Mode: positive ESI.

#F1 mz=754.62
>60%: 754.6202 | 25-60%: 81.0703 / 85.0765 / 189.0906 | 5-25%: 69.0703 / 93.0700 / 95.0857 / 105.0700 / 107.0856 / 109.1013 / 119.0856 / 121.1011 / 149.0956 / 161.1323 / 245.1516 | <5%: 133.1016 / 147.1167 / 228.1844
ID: Fragments with one fitting formula: 161.1323 C12H17+, 147.1167 C11H15+, 133.1016 C10H13+, 119.0856 C9H11+, 109.1013 C8H13+, 107.0856 C8H11+, 105.0700 C8H9+, 95.0857 C7H11+, 93.0700 C7H9+, 85.0765 C4H9N2+, 81.0703 C6H9+, 69.0703 C5H9+. RT 657 s.

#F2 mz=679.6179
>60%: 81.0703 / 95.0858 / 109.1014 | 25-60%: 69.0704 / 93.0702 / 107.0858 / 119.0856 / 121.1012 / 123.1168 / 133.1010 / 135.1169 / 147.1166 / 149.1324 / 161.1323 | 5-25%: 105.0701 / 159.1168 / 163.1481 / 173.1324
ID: Fragments with one fitting formula: 173.1324 C13H17+, 163.1481 C12H19+, 161.1323 C12H17+, 159.1168 C12H15+, 149.1324 C11H17+, 147.1166 C11H15+, 133.1010 C10H13+, 123.1168 C9H15+, 119.0856 C9H11+, 109.1014 C8H13+, 107.0858 C8H11+, 105.0701 C8H9+, 95.0858 C7H11+, 93.0702 C7H9+, 81.0703 C6H9+. RT 657 s.

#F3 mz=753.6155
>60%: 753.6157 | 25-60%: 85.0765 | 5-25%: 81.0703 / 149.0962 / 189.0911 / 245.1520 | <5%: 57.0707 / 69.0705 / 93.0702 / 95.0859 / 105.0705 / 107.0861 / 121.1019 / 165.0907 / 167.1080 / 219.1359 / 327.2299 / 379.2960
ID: Fragments with one fitting formula: 149.0962 C10H13O+, 107.0861 C8H11+, 95.0859 C7H11+, 93.0702 C7H9+, 85.0765 C4H9N2+, 81.0703 C6H9+. RT 657 s.

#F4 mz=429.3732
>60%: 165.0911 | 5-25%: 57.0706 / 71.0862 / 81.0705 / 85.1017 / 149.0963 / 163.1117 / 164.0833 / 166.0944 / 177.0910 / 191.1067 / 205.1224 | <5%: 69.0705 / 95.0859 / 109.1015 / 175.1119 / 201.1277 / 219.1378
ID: Fragments with one fitting formula: 165.0911 C10H13O2+, 163.1117 C11H15O+, 149.0963 C10H13O+, 85.1017 C6H13+. RT 658 s.

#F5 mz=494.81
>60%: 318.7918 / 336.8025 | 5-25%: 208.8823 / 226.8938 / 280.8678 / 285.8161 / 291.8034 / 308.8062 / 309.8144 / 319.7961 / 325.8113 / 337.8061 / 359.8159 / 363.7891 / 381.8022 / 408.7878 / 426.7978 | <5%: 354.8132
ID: Likely inorganic or metal-containing ion. RT 659 s.

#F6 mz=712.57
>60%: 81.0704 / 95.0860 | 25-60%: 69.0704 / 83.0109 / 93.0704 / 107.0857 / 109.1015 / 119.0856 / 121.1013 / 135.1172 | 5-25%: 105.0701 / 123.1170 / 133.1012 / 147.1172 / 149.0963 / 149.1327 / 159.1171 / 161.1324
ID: Fragments with one fitting formula: 161.1324 C12H17+, 159.1171 C12H15+, 149.1327 C11H17+, 149.0963 C10H13O+, 147.1172 C11H15+, 133.1012 C10H13+, 123.1170 C9H15+, 119.0856 C9H11+, 109.1015 C8H13+, 107.0857 C8H11+, 105.0701 C8H9+, 95.0860 C7H11+, 93.0704 C7H9+, 81.0704 C6H9+. RT 660 s.

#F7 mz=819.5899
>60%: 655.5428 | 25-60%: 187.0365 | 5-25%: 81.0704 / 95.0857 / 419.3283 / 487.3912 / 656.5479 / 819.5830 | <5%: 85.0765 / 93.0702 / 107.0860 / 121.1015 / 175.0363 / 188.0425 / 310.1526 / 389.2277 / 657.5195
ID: Fragments with one fitting formula: 95.0857 C7H11+, 81.0704 C6H9+. RT 660 s.

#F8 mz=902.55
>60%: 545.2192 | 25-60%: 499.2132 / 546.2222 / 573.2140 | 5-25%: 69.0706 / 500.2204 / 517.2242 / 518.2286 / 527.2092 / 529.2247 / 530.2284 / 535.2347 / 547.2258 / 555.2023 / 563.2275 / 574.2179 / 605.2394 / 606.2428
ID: C55H73N4O7+; most likely C55H72N4O7 as [M+H]+. No structure assigned. The selected precursor is its M+1 isotope peak. RT 660 s.

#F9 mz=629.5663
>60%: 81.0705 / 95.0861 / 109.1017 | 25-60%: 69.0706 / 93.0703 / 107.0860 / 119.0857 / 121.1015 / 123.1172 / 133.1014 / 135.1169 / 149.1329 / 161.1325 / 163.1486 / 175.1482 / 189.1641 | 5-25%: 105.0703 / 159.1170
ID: Fragments with one fitting formula: 163.1486 C12H19+, 161.1325 C12H17+, 159.1170 C12H15+, 149.1329 C11H17+, 133.1014 C10H13+, 123.1172 C9H15+, 119.0857 C9H11+, 109.1017 C8H13+, 107.0860 C8H11+, 105.0703 C8H9+, 95.0861 C7H11+, 93.0703 C7H9+. RT 660 s.

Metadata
Sample origin: Euphorbiaceae
Mass spectrometer: Q-Exactive Plus
Study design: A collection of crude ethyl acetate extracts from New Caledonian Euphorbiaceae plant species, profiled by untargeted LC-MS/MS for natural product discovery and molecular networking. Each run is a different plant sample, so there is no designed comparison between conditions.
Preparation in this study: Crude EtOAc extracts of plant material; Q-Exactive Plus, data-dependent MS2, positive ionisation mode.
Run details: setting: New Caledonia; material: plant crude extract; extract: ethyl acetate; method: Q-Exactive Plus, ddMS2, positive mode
Title: New Caledonian Euphorbiaceae part1
